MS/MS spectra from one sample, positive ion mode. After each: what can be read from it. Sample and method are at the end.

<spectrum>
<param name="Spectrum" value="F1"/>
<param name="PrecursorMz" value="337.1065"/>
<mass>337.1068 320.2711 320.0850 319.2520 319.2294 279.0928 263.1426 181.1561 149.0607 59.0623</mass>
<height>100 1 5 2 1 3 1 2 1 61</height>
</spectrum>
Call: The ion is C18H18NaO5+. This ion alone may not settle the call. It comes off at 0.8 min.

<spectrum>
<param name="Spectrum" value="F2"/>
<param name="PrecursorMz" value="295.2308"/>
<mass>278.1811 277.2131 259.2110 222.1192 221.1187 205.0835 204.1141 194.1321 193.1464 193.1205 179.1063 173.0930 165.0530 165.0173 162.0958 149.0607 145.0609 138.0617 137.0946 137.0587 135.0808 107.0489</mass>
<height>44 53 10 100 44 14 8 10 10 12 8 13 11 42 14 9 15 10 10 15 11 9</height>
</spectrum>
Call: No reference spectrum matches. No formula scored well. It comes off at 0.8 min.

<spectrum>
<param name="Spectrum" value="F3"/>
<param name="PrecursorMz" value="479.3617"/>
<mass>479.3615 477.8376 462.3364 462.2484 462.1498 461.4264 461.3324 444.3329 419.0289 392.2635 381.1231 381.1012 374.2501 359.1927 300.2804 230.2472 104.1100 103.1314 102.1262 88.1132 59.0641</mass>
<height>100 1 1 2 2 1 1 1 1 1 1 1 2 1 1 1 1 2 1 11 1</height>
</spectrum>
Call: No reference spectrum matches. Tentative formulas, best first: C31H47N2O2+ 0.18. By mass alone: 88.1132 C5H14N+. It comes off at 0.9 min.

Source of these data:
Organism or sample type: Mus musculus
Strain: C57BL/6
Material: dorsal root ganglia
Time: 24 weeks of age
Treatment: high-fat diet plus streptozotocin
Study: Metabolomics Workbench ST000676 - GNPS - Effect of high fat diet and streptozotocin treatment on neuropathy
